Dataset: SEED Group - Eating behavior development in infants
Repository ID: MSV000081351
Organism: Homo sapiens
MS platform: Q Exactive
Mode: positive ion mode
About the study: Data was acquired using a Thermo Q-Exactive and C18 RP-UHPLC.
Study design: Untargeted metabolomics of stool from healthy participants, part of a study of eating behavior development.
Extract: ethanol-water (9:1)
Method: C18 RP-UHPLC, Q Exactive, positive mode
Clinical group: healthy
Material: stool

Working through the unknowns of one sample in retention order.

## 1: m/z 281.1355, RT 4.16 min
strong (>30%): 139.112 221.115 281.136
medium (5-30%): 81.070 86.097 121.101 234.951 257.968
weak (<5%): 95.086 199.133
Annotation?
Best ion formula, uncertain: C13H22NaO5+. (p = 0.56).
Fragment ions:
  81.070 C6H9+
  95.086 C7H11+
  121.101 C9H13+
  139.112 C9H15O+
  199.133 C11H19O3+ (loss of C2H3NaO2)
  221.115 C11H18NaO3+ (loss of C2H4O2)
  281.136 C13H22NaO5+ (precursor)

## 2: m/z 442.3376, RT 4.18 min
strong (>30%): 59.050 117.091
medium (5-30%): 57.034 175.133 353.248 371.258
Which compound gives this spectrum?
Likely PPG (7), CC(O)COC(C)COC(C)COC(C)COC(C)COC(C)COC(C)CO (C21H44O8, [M+NH4]+). Class: Organooxygen compounds. (p = 0.86).
Fragment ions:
  57.034 C3H5O+
  59.050 C3H7O+
  117.091 C6H13O2+
  175.133 C9H19O3+
Ranked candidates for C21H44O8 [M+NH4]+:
  PPG (7), CC(O)COC(C)COC(C)COC(C)COC(C)COC(C)COC(C)CO, p=86%
  CC(O)COCC(C)OCC(C)OCC(C)OCC(C)OCC(C)OCC(C)O, p=3%
  something else, p=11%

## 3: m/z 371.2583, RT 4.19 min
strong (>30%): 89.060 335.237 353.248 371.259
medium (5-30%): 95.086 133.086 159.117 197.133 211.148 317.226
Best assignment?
Likely formula C24H38O5 ([M+H-2H2O]+, ion C24H35O3+). (p = 0.77).
Fragment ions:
  95.086 C7H11+
  159.117 C12H15+
  197.133 C15H17+
  211.148 C16H19+
  317.226 C24H29+ (loss of 3 H2O)
  335.237 C24H31O+ (loss of 2 H2O)
  353.248 C24H33O2+ (loss of H2O)
  371.259 C24H35O3+ (precursor)
Ranked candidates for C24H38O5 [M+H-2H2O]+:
  CC(CCC(=O)O)C1CCC2C3C(=CC(O)C12C)C1(C)CCC(O)CC1CC3O, p=12%
  CC(CCC(=O)O)C1CCC2C3C(=O)C(O)C4CC(O)CCC4(C)C3CCC12C, p=10%
  CC(CCC(=O)O)C1CCC2C3C(O)C=C4CC(O)CCC4(C)C3C(O)CC12C, p=3%
  something else, p=75%

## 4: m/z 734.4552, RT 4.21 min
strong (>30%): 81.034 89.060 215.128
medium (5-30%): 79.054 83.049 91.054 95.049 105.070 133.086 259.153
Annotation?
Likely formula C33H64O16 ([M+NH4]+, ion C33H68NO16+). A better scan would help confirm this. (p = 0.71).
Fragment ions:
  79.054 C6H7+
  81.034 C5H5O+
  83.049 C5H7O+
  89.060 C4H9O2+
  91.054 C7H7+
  95.049 C6H7O+
  105.070 C8H9+
  215.128 C11H19O4+
  259.153 C13H23O5+

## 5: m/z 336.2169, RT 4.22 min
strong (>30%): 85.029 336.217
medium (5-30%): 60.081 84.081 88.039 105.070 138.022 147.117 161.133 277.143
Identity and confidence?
A weak lead: CAR 12:4, C19H29NO4, [M+H]+. (p = 0.62).
Fragment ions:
  60.081 C3H10N+
  84.081 C5H10N+
  85.029 C4H5O2+
  88.039 C3H6NO2+
  105.070 C8H9+
  147.117 C11H15+
  161.133 C12H17+
  277.143 C16H21O4+ (loss of C3H9N)
  336.217 C19H30NO4+ (precursor)

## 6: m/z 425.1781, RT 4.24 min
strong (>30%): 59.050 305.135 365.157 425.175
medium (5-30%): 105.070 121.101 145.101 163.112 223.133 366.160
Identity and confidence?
Precursor loses C2H4O2 to 365.157. Low-mass fragments fit 163.112 C11H15O+, 145.101 C11H13+, 121.101 C9H13+, 105.070 C8H9+, 59.050 C3H7O+. Tentative formulas, best first: C19H30NaO9+ (score 0.31, explains 93%).

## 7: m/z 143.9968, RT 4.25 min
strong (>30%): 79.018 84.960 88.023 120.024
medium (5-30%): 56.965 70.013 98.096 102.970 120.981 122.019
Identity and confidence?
Likely inorganic or metal-containing ion. A better scan would help confirm this. (p = 0.78)

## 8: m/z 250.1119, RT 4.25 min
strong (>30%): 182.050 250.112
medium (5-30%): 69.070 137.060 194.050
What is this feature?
[M+H]+ of C11H15N5S; best candidate, uncertain: N-(3-methylbut-2-enyl)-2-methylsulfanyl-7H-purin-6-amine, CSc1nc(NCC=C(C)C)c2[nH]cnc2n1. (p = 0.62).
Fragment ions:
  69.070 C5H9+
  182.050 C6H8N5S+ (loss of C5H8)
  194.050 C7H8N5S+ (loss of C4H8)
  250.112 C11H16N5S+ (precursor)
Ranked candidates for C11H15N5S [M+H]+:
  N-(3-methylbut-2-enyl)-2-methylsulfanyl-7H-purin-6-amine, CSc1nc(NCC=C(C)C)c2[nH]cnc2n1, p=62%
  something else, p=38%

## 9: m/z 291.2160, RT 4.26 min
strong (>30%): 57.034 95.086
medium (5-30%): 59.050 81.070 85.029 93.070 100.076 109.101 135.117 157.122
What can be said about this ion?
Likely formula C15H30O5 ([M+H]+, ion C15H31O5+). (p = 0.71).
Fragment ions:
  57.034 C3H5O+
  59.050 C3H7O+
  81.070 C6H9+
  85.029 C4H5O2+
  93.070 C7H9+
  95.086 C7H11+
  109.101 C8H13+
  135.117 C10H15+
  157.122 C9H17O2+

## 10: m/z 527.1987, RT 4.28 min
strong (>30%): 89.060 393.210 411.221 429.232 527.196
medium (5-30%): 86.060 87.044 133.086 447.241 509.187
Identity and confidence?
Precursor loses H2O to 509.187, SO3 to 447.241. Low-mass fragments fit 89.060 C4H9O2+, 87.044 C4H7O2+, 86.060 C4H8NO+. Tentative formulas, best first: C23H35N4O6S2+ (score 0.13, explains 100%).

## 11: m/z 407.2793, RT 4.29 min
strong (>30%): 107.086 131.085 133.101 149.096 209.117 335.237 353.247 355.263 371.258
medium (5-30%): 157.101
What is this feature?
The ion is C24H39O5+. (p = 1.00).
Fragment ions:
  107.086 C8H11+
  131.085 C10H11+
  149.096 C10H13O+
  157.101 C12H13+
  209.117 C12H17O3+
  335.237 C24H31O+ (loss of H8O4)
  353.247 C24H33O2+ (loss of 3 H2O)
  371.258 C24H35O3+ (loss of 2 H2O)

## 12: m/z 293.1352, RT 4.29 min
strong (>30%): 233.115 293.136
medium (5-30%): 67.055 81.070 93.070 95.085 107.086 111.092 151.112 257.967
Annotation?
Precursor loses C2H4O2 to 233.115. Low-mass fragments fit 111.092 C6H11N2+, 107.086 C8H11+, 95.085 C7H11+, 93.070 C7H9+, 81.070 C6H9+, 67.055 C5H7+. Tentative formulas, best first: C12H17N6O3+ (score 0.30, explains 87%).

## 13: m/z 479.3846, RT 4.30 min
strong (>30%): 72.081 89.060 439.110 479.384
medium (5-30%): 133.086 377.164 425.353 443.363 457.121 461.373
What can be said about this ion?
Likely Putrescine-CA, CC(CCC(=O)NCCCCN)C1CCC2C3C(O)CC4CC(O)CCC4(C)C3CC(O)C12C or a close isomer (C28H50N2O4, [M+H]+). Class: Steroids and steroid derivatives. (p = 0.85).
Fragment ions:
  72.081 C4H10N+
  425.353 C28H45N2O+ (loss of 3 H2O)
  443.363 C28H47N2O2+ (loss of 2 H2O)
  461.373 C28H49N2O3+ (loss of H2O)
  479.384 C28H51N2O4+ (precursor)

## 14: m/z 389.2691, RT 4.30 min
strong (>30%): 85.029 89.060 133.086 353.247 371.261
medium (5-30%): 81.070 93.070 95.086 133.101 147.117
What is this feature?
Precursor loses 2 H2O to 353.247. Low-mass fragments fit 147.117 C11H15+, 95.086 C7H11+, 93.070 C7H9+, 89.060 C4H9O2+, 85.029 C4H5O2+, 81.070 C6H9+.

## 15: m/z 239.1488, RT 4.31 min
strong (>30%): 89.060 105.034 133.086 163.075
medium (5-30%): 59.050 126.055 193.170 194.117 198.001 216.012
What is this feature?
[M+H]+ of C10H22O6; a weak lead is pentaethylene glycol, OCCOCCOCCOCCOCCO or something close to it. (p = 0.69).
Fragment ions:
  59.050 C3H7O+
  89.060 C4H9O2+
  105.034 C7H5O+
Ranked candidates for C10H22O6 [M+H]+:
  pentaethylene glycol, OCCOCCOCCOCCOCCO, p=33%
  something else, p=67%

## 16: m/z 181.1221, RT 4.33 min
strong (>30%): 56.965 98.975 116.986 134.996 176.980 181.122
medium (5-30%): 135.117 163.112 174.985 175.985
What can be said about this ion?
Precursor loses H2O to 163.112, CH2O2 to 135.117. Low-mass fragments fit 135.117 C10H15+.

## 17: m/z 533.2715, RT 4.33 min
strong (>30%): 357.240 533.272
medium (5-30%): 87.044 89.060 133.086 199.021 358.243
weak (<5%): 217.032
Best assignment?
Likely formula C27H42O9 ([M+Na]+, ion C27H42NaO9+). Class: Steroids and steroid derivatives. (p = 0.85).
Fragment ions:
  87.044 C4H7O2+
  89.060 C4H9O2+
  199.021 C6H8NaO6+
  217.032 C6H10NaO7+
  357.240 C21H34NaO3+
  533.272 C27H42NaO9+ (precursor)
Ranked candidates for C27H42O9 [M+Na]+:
  17alpha-hydroxypregnanolone glucuronide, CC(=O)C1(O)CCC2C3CCC4CC(OC5OC(C(=O)O)C(O)C(O)C5O)CCC4(C)C3CCC21C, p=8%
  CC12CCC(O)CC1CCC1C2CCC2(C)C(C(=O)COC3OC(C(=O)O)C(O)C(O)C3O)CCC12, p=6%
  something else, p=86%

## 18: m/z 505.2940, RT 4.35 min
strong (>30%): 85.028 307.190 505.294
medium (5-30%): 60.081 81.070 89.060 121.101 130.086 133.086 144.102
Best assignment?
Low-mass fragments fit 144.102 C7H14NO2+, 130.086 C6H12NO2+, 121.101 C9H13+, 89.060 C4H9O2+, 85.028 C4H5O2+, 81.070 C6H9+, 60.081 C3H10N+. Tentative formulas, best first: C24H45N2O7S+ (score 0.18, explains 100%).

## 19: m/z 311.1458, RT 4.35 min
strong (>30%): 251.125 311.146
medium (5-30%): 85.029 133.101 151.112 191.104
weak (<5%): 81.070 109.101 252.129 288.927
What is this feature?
Best ion formula, uncertain: C14H24NaO6+. (p = 0.59).
Fragment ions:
  81.070 C6H9+
  85.029 C4H5O2+
  109.101 C8H13+
  151.112 C10H15O+
  191.104 C10H16NaO2+
  251.125 C12H20NaO4+ (loss of C2H4O2)
  311.146 C14H24NaO6+ (precursor)

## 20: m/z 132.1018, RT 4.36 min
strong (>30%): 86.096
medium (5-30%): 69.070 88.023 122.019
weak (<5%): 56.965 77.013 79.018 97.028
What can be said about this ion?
[M+H]+ of C6H13NO2; a weak lead is Leucine, CC(C)CC(N)C(=O)O or something close to it. (p = 0.50).
Fragment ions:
  69.070 C5H9+ (loss of CH5NO2)
  86.096 C5H12N+ (loss of CH2O2)
Ranked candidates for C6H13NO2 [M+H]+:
  Leucine, CC(C)CC(N)C(=O)O, p=50%
  Isoleucine, CCC(C)C(N)C(=O)O, p=8%
  Norleucine, CCCCC(N)C(=O)O, p=3%
  something else, p=39%

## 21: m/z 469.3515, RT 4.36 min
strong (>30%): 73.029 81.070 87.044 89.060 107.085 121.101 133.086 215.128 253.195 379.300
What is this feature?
Best ion formula, uncertain: C27H49O6+. (p = 0.59).
Fragment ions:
  73.029 C3H5O2+
  81.070 C6H9+
  87.044 C4H7O2+
  107.085 C8H11+
  121.101 C9H13+
  215.128 C11H19O4+
  253.195 C19H25+
  379.300 C27H39O+ (loss of H10O5)

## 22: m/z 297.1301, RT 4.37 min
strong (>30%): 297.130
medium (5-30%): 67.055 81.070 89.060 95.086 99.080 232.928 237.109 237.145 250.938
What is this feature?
Precursor loses C2H4O2 to 237.109. Low-mass fragments fit 99.080 C6H11O+, 95.086 C7H11+, 89.060 C4H9O2+, 81.070 C6H9+, 67.055 C5H7+.

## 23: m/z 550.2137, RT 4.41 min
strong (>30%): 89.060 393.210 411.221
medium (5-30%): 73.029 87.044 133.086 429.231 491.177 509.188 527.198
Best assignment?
Low-mass fragments fit 89.060 C4H9O2+, 87.044 C4H7O2+, 73.029 C3H5O2+. Tentative formulas, best first: C23H36NO14+ (score 0.30, explains 74%).

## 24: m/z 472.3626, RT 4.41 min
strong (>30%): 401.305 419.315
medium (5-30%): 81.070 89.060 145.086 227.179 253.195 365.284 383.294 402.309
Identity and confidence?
Likely formula C26H46O6 ([M+NH4]+, ion C26H50NO6+). (p = 0.88).
Fragment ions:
  81.070 C6H9+
  145.086 C7H13O3+
  227.179 C17H23+
  253.195 C19H25+
  383.294 C26H39O2+ (loss of H11NO4)
  401.305 C26H41O3+ (loss of H9NO3)
  419.315 C26H43O4+ (loss of 2 H2O + NH3)
Ranked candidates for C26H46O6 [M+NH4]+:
  27-Norcholestanehexol, CC(CCC(O)C(O)CO)C1CCC2C3C(O)CC4CC(O)CCC4(C)C3CC(O)C12C, p=44%
  something else, p=56%

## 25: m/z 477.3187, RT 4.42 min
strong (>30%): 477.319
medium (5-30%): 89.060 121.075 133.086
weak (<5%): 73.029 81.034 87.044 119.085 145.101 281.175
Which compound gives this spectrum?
[M+Na]+ of C26H46O6; a weak lead is 27-Norcholestanehexol, CC(CCC(O)C(O)CO)C1CCC2C3C(O)CC4CC(O)CCC4(C)C3CC(O)C12C or something close to it. Another ion of the same compound would help confirm this. (p = 0.51).
Fragment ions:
  73.029 C3H5O2+
  81.034 C5H5O+
  87.044 C4H7O2+
  119.085 C9H11+
  145.101 C11H13+
  281.175 C16H25O4+
  477.319 C26H46NaO6+ (precursor)

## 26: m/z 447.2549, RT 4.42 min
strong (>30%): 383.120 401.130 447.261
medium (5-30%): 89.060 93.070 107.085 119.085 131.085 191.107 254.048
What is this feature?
Low-mass fragments fit 131.085 C10H11+, 119.085 C9H11+, 107.085 C8H11+, 93.070 C7H9+, 89.060 C4H9O2+.

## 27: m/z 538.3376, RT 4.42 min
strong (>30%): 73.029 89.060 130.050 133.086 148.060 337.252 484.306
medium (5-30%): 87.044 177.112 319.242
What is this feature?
Likely Glu-CA, CC(CCC(=O)NC(CCC(=O)O)C(=O)O)C1CCC2C3C(O)CC4CC(O)CCC4(C)C3CC(O)C12C or a close isomer (C29H47NO8, [M+H]+). (p = 0.89).
Fragment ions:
  73.029 C3H5O2+
  87.044 C4H7O2+
  130.050 C5H8NO3+
  148.060 C5H10NO4+
  484.306 C29H42NO5+ (loss of 3 H2O)
Ranked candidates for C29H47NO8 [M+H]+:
  Glu-CA, CC(CCC(=O)NC(CCC(=O)O)C(=O)O)C1CCC2C3C(O)CC4CC(O)CCC4(C)C3CC(O)C12C, p=21%
  something else, p=79%

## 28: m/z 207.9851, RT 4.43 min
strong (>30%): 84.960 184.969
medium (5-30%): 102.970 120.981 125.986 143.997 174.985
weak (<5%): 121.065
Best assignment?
Likely inorganic or metal-containing ion. (p = 0.80)

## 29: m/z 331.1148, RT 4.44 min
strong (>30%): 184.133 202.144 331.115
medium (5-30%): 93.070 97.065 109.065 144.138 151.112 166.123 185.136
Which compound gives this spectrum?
Best ion formula, uncertain: C16H20NaO6+. A better scan would help confirm this.

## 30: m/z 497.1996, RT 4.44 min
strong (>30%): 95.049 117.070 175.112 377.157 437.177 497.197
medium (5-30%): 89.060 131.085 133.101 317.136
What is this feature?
Likely formula C22H34O11 ([M+Na]+, ion C22H34NaO11+). (p = 0.79).
Fragment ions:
  89.060 C4H9O2+
  95.049 C6H7O+
  117.070 C9H9+
  131.085 C10H11+
  175.112 C12H15O+
  317.136 C16H22NaO5+
  377.157 C18H26NaO7+
  437.177 C20H30NaO9+ (loss of C2H4O2)
  497.197 C22H34NaO11+ (precursor)
